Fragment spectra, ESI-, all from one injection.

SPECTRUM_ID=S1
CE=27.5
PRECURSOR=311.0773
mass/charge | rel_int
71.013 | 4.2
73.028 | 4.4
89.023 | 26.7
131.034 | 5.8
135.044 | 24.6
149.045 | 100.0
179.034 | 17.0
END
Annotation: Best ion formula, uncertain: C14H15O8-. The call may need more than this one scan. Confidence 0.76.
Structure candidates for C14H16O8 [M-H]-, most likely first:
- O=C(OC1CC(O)(C(=O)O)CC(O)C1O)c1ccc(O)cc1 20%
- O=C(C=Cc1ccco1)OC1(C(=O)O)CC(O)C(O)C(O)C1 4%
- other 76%

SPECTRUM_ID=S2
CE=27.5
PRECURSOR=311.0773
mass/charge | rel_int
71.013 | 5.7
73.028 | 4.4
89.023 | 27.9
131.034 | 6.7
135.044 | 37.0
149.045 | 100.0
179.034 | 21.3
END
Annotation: Best ion formula, uncertain: C14H15O8-. The call may need more than this one scan. Confidence 0.76.
Structure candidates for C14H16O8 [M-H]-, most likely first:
- O=C(OC1CC(O)(C(=O)O)CC(O)C1O)c1ccc(O)cc1 20%
- O=C(C=Cc1ccco1)OC1(C(=O)O)CC(O)C(O)C(O)C1 4%
- other 76%

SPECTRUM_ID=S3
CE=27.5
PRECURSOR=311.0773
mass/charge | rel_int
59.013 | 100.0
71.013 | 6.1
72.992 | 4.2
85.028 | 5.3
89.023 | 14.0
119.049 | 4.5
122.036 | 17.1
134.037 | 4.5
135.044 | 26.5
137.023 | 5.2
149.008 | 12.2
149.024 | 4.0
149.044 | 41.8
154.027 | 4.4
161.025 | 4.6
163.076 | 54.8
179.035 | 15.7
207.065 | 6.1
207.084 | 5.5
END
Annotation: Peaks explained: 163.076 C10H11O2-, 135.044 C8H7O2-. C14H15O8-; most likely C14H16O8 as [M-H]-. No structure assigned.

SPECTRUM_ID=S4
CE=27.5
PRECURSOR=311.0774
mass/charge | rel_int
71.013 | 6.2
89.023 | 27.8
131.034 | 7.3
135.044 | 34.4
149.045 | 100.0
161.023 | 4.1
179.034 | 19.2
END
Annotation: Best ion formula, uncertain: C14H15O8-. The call may need more than this one scan. Confidence 0.62.
Structure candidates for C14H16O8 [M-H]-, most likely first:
- O=C(OC1CC(O)(C(=O)O)CC(O)C1O)c1ccc(O)cc1 15%
- O=C(C=Cc1ccco1)OC1(C(=O)O)CC(O)C(O)C(O)C1 3%
- other 82%

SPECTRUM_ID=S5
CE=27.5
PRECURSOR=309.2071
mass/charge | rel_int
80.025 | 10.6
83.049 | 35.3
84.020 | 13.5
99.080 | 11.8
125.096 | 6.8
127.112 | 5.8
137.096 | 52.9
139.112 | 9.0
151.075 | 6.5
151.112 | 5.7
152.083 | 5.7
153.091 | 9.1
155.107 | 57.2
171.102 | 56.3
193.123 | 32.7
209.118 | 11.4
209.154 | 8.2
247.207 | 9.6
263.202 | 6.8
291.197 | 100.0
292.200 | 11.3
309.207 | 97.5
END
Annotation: Best ion formula, uncertain: C18H29O4-. The call may need more than this one scan. Confidence 0.61.

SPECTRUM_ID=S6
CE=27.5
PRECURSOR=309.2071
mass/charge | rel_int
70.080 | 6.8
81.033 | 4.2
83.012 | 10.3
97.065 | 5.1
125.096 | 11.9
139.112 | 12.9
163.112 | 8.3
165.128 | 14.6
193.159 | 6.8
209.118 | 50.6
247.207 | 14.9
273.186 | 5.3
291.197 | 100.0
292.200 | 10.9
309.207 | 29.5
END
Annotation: Best ion formula, uncertain: C18H29O4-. The call may need more than this one scan. Confidence 0.64.

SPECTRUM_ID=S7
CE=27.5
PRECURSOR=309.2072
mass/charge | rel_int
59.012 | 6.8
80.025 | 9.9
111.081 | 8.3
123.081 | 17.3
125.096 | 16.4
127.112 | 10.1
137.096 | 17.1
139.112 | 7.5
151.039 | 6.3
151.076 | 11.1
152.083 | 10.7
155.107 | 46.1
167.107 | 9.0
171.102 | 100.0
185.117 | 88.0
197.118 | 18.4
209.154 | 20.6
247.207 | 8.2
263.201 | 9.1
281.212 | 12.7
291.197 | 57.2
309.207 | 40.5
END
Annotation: Best ion formula, uncertain: C18H29O4-. The call may need more than this one scan. Confidence 0.77.

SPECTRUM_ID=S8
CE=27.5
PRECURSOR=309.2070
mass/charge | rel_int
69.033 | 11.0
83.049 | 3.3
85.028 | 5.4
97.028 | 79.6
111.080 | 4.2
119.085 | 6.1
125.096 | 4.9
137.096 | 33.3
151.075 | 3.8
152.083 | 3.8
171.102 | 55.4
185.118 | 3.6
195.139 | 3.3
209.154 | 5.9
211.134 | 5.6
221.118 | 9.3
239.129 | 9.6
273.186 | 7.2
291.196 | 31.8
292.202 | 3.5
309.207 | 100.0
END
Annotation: Best ion formula, uncertain: C18H29O4-. The call may need more than this one scan.

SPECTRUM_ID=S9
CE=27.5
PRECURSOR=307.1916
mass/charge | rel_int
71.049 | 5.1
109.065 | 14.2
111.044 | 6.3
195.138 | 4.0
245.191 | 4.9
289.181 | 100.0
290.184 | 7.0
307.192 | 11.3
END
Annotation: Best ion formula, uncertain: C18H27O4-. The call may need more than this one scan. Confidence 0.75.

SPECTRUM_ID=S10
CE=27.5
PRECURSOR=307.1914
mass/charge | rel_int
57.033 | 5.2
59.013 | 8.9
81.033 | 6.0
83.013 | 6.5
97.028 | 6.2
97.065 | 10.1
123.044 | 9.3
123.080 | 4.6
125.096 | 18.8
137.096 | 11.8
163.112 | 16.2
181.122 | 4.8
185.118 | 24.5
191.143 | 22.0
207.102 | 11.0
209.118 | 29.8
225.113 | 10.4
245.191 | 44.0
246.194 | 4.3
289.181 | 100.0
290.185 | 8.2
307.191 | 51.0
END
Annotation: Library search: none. Candidate ion formulas, none certain: C18H27O4- 0.96. If C18H27O4-: main product ions: 289.181 C18H25O3-, 245.191 C17H25O-, 209.118 C12H17O3-, 185.118 C10H17O3-. Losses from the precursor: H2O to 289.181.

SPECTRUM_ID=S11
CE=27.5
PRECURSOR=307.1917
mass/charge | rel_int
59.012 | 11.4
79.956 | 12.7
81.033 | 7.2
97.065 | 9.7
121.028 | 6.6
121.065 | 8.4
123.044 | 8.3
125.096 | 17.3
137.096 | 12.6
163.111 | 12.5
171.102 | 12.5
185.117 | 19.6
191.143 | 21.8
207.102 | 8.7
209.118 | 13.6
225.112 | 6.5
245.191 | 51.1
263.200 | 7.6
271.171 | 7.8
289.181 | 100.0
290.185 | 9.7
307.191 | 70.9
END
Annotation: Best ion formula, uncertain: C18H27O4-. The call may need more than this one scan. Confidence 0.57.

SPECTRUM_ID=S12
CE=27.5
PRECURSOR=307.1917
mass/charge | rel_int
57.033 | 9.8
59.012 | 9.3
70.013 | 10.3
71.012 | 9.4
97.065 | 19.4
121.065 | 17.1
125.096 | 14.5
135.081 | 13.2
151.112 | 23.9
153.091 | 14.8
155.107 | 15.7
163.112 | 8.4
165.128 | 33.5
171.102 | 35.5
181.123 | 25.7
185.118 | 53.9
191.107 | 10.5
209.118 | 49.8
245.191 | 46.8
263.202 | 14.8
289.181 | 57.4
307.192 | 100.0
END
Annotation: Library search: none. No confident formula. Losses from the precursor: H2O to 289.181, CO2 to 263.202.

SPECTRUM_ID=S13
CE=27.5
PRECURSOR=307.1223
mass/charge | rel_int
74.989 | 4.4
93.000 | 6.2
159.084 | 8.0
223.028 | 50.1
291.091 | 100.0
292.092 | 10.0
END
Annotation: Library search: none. Candidate ion formulas, none certain: C13H23O6S- 0.24; C16H20ClN2O2- 0.08.

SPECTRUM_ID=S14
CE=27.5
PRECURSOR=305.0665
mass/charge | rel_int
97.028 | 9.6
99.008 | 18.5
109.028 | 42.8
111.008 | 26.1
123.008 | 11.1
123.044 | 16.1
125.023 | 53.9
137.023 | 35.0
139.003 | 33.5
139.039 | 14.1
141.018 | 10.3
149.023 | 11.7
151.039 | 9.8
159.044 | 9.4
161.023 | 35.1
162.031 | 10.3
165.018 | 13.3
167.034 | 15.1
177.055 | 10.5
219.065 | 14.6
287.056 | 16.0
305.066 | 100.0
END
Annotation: Assigned ions: 287.056 C15H11O6-, 219.065 C12H11O4-, 167.034 C8H7O4-. The ion is C15H13O7-.

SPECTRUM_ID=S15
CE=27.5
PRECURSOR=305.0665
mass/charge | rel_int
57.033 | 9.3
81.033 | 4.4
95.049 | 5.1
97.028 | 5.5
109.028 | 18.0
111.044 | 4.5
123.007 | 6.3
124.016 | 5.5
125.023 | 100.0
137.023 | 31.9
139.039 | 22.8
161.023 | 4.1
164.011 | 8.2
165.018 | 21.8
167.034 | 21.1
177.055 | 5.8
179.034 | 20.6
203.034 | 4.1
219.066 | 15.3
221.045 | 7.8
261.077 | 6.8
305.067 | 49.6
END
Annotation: Best ion formula, uncertain: C15H13O7-. The call may need more than this one scan.

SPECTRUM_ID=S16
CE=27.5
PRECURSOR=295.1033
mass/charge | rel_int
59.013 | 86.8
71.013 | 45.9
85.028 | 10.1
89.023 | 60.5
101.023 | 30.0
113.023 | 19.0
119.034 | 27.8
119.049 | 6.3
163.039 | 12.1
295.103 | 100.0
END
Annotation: Best ion formula, uncertain: C11H19O9-. The call may need more than this one scan.

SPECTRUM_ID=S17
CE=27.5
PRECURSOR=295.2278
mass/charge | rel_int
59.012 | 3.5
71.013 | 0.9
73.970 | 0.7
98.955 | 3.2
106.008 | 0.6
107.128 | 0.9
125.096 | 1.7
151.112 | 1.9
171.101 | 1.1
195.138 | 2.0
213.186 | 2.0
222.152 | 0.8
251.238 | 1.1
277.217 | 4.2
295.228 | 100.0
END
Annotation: Fragments: 277.217 C18H29O2-, 251.238 C17H31O-, 213.186 C13H25O2-. The ion is C18H31O3-.

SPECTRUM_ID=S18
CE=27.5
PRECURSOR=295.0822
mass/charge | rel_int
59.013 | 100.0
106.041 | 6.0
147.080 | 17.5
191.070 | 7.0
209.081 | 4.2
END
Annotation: Best ion formula, uncertain: C14H15O7-.

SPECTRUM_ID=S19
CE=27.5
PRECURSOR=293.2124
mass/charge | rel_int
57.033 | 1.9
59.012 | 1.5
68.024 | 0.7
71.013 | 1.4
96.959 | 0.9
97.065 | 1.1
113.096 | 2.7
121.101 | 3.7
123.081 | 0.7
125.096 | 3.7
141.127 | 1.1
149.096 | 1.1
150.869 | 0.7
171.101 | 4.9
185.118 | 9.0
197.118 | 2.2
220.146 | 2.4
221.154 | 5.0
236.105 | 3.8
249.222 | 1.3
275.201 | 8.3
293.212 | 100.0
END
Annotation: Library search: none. No confident formula. Losses from the precursor: H2O to 275.201, CO2 to 249.222.

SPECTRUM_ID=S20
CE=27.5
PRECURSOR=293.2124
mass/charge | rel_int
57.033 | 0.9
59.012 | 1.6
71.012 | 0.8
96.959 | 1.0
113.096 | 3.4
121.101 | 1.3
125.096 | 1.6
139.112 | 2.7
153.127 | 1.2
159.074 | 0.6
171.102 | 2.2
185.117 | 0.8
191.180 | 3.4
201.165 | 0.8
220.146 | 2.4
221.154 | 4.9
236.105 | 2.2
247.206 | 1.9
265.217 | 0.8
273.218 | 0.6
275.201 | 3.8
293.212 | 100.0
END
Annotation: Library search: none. No confident formula. Losses from the precursor: H2O to 275.201, CO to 265.217.

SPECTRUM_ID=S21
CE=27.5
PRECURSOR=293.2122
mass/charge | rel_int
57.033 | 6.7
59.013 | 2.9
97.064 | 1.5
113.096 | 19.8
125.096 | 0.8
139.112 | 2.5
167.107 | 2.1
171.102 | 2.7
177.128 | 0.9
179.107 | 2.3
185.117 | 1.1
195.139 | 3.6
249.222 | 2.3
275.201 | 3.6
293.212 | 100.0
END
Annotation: Best ion formula, uncertain: C18H29O3-. The call may need more than this one scan.

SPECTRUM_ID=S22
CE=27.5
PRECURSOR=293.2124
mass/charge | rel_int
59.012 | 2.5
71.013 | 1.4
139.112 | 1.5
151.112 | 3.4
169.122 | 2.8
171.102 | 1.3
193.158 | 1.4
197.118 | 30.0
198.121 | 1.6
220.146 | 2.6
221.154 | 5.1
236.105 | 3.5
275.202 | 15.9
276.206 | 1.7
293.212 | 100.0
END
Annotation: Best ion formula, uncertain: C18H29O3-. The call may need more than this one scan. Confidence 0.61.

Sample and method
Species named by the depositors: Indigofera bungeana
Instrument: Q Exactive
Data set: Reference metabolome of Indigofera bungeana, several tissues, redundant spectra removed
